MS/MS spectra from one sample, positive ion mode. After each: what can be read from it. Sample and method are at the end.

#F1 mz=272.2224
85.1029[7%]
90.0547[100%] = C3H8NO2+ loss of C12H22O
95.0857[16%] = C7H11+ loss of C8H19NO3
99.0430[8%] = C5H7O2+ loss of C10H23NO
99.1165[9%] = C7H15+ loss of C8H15NO3
109.1030[33%]
152.1541[16%]
159.0060[7%]
189.0840[11%]
219.2059[9%]
231.2502[8%]
242.1184[8%]
251.1617[12%]
272.2205[9%] = C15H30NO3+ (precursor)
What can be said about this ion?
The ion is C15H30NO3+. This scan alone may not settle the call. tR 5.7 min.
Structure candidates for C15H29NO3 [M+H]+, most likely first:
0.23 2-(dodecanoylamino)propanoic acid, CCCCCCCCCCCC(=O)NC(C)C(=O)O
0.09 N-Dodecanoyl-N-methylglycine, CCCCCCCCCCCC(=O)N(C)CC(=O)O
0.68 not listed

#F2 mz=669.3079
133.0822[3%]
145.1021[2%]
157.0980[2%]
159.1165[2%] = C12H15+
199.1430[2%]
227.1783[12%] = C17H23+
228.1857[3%]
287.2034[4%]
369.1963[3%]
371.1624[3%]
489.2469[5%] = C25H38NaO8+ loss of C6H12O6
549.2700[7%] = C29H41O10+ loss of C2H9NaO4
607.3035[6%]
609.2897[16%]
610.3073[4%]
666.3167[3%]
667.3351[16%]
669.3065[100%] = C31H50NaO14+ (precursor)
What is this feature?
Tentative composition C31H50NaO14+. This scan alone may not settle the call. tR 5.8 min.

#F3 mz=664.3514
81.0709[13%]
124.0808[11%]
133.0851[16%] = C6H13O3+
135.1166[13%] = C10H15+
158.1108[15%]
161.1192[12%] = C11H15N+•
178.1262[17%]
199.1485[12%] = C15H19+
227.1818[100%]
228.1780[12%]
285.2279[13%]
287.1992[43%] = C19H27O2+
347.2206[26%] = C21H31O4+
527.2932[17%]
587.3049[58%] = C29H47O12+ loss of C2H7NO2
589.3120[14%]
609.2956[34%] = C27H47NO14+•
664.3461[11%] = C31H54NO14+ (precursor)
Identity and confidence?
Tentative composition C31H54NO14+. This ion alone may not settle the call. tR 5.8 min.

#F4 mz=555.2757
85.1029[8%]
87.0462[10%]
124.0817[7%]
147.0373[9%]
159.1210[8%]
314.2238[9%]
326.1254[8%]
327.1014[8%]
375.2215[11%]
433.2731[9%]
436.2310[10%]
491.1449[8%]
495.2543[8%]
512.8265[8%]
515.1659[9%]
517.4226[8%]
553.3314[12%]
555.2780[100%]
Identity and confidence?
Tentative composition C26H44NaO11+. This scan alone may not settle the call. tR 5.8 min.

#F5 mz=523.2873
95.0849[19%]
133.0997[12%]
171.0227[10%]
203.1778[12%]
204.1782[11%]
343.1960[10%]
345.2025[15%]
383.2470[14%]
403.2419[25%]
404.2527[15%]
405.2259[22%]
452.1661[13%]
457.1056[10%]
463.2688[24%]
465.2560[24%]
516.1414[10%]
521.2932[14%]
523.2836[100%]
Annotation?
Tentative composition C26H44NaO9+. tR 5.8 min.

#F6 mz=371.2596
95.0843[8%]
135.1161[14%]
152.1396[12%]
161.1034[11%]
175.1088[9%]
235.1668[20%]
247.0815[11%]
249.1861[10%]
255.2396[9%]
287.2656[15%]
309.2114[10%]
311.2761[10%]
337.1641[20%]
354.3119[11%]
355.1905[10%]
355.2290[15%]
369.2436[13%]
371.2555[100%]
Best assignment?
The ion is C24H35O3+. This scan alone may not settle the call. tR 5.8 min.

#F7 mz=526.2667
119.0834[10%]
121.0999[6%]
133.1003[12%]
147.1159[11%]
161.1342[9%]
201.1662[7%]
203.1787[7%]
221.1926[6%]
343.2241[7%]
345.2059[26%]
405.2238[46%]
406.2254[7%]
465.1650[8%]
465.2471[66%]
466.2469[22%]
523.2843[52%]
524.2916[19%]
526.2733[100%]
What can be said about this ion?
Mass differences fit C2H4O2 to 466.2469. By mass alone: 147.1159 C11H15+, 133.1003 C10H13+. tR 5.8 min.

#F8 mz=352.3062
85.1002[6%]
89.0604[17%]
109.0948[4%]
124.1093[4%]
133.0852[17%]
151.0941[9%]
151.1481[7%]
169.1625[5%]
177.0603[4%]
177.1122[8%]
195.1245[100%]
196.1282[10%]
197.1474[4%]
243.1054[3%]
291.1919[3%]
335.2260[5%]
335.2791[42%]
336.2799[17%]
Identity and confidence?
Tentative composition C18H42NO5+. This scan alone may not settle the call. tR 5.9 min.

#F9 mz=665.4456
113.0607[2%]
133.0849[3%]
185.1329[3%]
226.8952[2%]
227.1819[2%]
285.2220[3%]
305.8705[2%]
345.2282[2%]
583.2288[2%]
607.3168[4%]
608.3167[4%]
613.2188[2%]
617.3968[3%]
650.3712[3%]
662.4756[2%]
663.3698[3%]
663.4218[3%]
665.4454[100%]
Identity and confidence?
Tentative composition C32H66NaO12+. This ion alone may not settle the call. tR 5.9 min.

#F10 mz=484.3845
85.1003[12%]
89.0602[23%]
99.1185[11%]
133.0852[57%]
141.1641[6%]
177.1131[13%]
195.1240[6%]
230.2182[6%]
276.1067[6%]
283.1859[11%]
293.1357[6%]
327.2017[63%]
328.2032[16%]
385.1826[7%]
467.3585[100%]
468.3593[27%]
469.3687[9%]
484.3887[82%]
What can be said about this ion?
Mass differences fit NH3 to 467.3585. By mass alone: 141.1641 C10H21+, 89.0602 C4H9O2+, 85.1003 C6H13+. Commonly read as 89.0602 (polyethylene glycol unit), though other structures fit. tR 5.9 min.

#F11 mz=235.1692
124.0884[2%]
179.1064[17%] = C11H15O2+ loss of C4H8
180.1062[1%]
193.9302[2%]
229.9339[2%]
235.1685[100%] = C15H23O2+ (precursor)
Which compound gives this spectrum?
C15H23O2+; most likely C15H22O2 as [M+H]+. No structure assigned. tR 5.9 min.

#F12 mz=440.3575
89.0602[29%] = C4H9O2+
107.0857[22%] = C8H11+
121.1032[18%]
133.0878[19%]
177.1126[13%] = C8H17O4+
177.1639[37%] = C13H21+
178.1649[22%]
203.1809[14%]
221.1352[8%]
283.1755[39%] = C12H27O7+ loss of C10H23N
284.1763[15%]
319.1884[23%]
378.2342[11%]
379.2112[60%]
385.1808[9%]
423.3289[100%] = C22H47O7+ loss of NH3
424.3341[20%]
440.3535[50%] = C22H50NO7+ (precursor)
Identity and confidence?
Tentative composition C22H50NO7+. This scan alone may not settle the call. tR 5.9 min.
Structure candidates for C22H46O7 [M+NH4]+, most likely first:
0.24 CCCCCCCCCCOCCOCCOCCOCCOCCOCCO
0.04 CCCCCCC(CCC)OCCOCCOCCOCCOCCOCCO
0.72 not listed

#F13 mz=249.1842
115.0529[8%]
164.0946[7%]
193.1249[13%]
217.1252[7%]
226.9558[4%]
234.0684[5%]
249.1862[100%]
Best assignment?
The ion is C16H25O2+. This scan alone may not settle the call. tR 5.9 min.

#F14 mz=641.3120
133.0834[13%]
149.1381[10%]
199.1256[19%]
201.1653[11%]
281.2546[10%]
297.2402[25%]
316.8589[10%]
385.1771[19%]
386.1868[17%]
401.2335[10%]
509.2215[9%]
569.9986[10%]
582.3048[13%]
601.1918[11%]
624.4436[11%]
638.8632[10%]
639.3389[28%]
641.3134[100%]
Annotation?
Unknown. tR 5.9 min.

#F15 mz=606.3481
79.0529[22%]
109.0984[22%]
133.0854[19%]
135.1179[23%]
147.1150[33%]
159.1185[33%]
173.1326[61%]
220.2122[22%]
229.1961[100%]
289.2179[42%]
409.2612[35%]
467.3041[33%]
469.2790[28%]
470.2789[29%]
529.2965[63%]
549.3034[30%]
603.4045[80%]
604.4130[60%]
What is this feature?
Tentative composition C29H52NO12+. This scan alone may not settle the call. tR 5.9 min.

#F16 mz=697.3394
101.0588[17%] = C5H9O2+
119.0836[11%]
131.0866[8%]
185.1322[17%] = C14H17+
287.1616[7%] = C16H24NaO3+
455.2765[14%] = C26H40NaO5+
457.2614[10%] = C20H41O11+
468.8297[11%]
515.2916[9%]
517.2894[8%]
577.2974[12%]
635.3400[13%] = C32H52NaO11+ loss of CH2O3
636.3431[10%] = C32H53NaO11+•
637.3210[26%]
638.3244[9%]
694.4805[7%]
695.3626[49%]
697.3403[100%] = C33H54NaO14+ (precursor)
Which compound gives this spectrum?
Tentative composition C33H54NaO14+. This scan alone may not settle the call. tR 6.0 min.

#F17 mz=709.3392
123.0815[36%]
145.1021[41%]
148.0865[27%]
166.0980[40%] = C10H14O2+•
171.1142[36%]
207.1303[27%]
222.9617[27%]
252.1701[34%]
298.2394[29%]
320.1755[35%]
366.1871[28%]
409.0788[29%]
409.2231[47%] = C22H33O7+
492.3113[36%]
529.2771[100%] = C28H42NaO8+ loss of C6H12O6
649.3229[88%] = C34H49O12+ loss of H5NaO2
649.3694[43%]
705.5049[33%]
What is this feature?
Tentative composition C34H54NaO14+. This scan alone may not settle the call. tR 6.0 min.

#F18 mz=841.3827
133.1020[6%]
197.1332[6%] = C15H17+
247.1807[6%] = C15H23N2O+
279.2095[17%]
339.2315[6%] = C23H31O2+
385.1760[6%]
481.2512[6%]
602.2949[7%]
661.3165[8%]
719.3688[6%]
720.3501[6%]
721.3508[7%]
722.3469[9%]
775.3358[11%]
781.3630[19%] = C39H50N8NaO8+ loss of C2H4O2
782.3691[16%]
839.4122[28%]
841.3845[100%] = C41H54N8NaO10+ (precursor)
What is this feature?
Tentative composition C41H54N8NaO10+. This scan alone may not settle the call. tR 6.0 min.

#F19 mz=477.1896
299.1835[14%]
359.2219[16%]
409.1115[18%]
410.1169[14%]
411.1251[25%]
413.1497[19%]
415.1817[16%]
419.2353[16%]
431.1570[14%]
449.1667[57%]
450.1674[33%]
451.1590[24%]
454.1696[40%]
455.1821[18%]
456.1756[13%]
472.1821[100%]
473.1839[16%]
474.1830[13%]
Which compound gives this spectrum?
No annotation. tR 6.0 min.

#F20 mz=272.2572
121.1009[4%] = C9H13+ loss of C7H21NO2
127.1114[4%] = C8H15O+ loss of C8H19NO
128.0647[3%]
139.1111[4%] = C9H15O+ loss of C7H19NO
198.1877[3%]
200.9499[3%]
208.8702[2%]
212.2339[14%]
213.1153[4%]
219.2109[3%] = C16H27+ loss of 2 H2O + NH3
230.2468[65%] = C14H32NO+ loss of C2H2O
231.2495[9%]
254.2465[4%] = C16H32NO+ loss of H2O
255.2450[5%]
266.8870[3%]
270.2793[2%]
272.2567[100%] = C16H34NO2+ (precursor)
Identity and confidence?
The ion is C16H34NO2+. This scan alone may not settle the call. tR 6.0 min.
Structure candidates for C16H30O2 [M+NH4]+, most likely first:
0.16 Dodecyl methacrylate, C=C(C)C(=O)OCCCCCCCCCCCC
0.84 not listed

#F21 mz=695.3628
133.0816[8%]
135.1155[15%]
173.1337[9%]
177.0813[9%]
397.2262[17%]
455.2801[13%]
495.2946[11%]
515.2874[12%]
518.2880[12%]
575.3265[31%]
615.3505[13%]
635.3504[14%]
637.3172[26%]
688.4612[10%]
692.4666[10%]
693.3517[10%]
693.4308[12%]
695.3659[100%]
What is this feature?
Tentative composition C36H55O13+. This scan alone may not settle the call. tR 6.0 min.

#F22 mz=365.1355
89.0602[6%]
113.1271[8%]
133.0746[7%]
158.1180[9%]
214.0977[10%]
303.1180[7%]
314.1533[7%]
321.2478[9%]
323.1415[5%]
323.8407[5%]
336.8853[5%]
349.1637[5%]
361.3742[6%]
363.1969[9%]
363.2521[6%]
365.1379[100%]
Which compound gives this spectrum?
The ion is C20H22NaO5+. This ion alone may not settle the call. tR 6.1 min.

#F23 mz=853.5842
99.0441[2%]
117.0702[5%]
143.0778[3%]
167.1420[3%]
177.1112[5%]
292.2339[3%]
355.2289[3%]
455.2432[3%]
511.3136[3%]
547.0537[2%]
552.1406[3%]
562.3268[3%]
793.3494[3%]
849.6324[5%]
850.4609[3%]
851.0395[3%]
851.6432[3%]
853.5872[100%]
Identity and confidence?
Tentative composition C42H86NaO15+. This ion alone may not settle the call. tR 6.1 min.

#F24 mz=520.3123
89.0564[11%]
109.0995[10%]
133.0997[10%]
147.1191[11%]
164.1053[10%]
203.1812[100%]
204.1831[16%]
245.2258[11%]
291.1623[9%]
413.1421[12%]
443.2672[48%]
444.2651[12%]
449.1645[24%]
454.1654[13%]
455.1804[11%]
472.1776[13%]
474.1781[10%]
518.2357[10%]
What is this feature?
The ion is C25H46NO10+. This scan alone may not settle the call. tR 6.1 min.

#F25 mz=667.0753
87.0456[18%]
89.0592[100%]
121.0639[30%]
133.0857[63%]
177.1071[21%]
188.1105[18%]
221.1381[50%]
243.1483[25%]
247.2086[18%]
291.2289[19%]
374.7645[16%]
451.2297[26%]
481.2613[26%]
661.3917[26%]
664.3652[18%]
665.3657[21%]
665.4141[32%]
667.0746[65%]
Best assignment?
By mass alone: 89.0592 C4H9O2+. Commonly read as 89.0592 (polyethylene glycol unit), though other structures fit. tR 6.1 min.

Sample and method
Organism or sample type: Homo sapiens
MS platform: maXis
Preparation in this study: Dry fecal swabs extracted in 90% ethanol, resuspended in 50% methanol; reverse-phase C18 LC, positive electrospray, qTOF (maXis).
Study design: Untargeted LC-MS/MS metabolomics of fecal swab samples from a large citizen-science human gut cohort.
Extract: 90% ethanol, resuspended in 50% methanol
Material: feces
Clinical group: unhealthy (not otherwise specified)
Data set: AmericanGut3K dataset
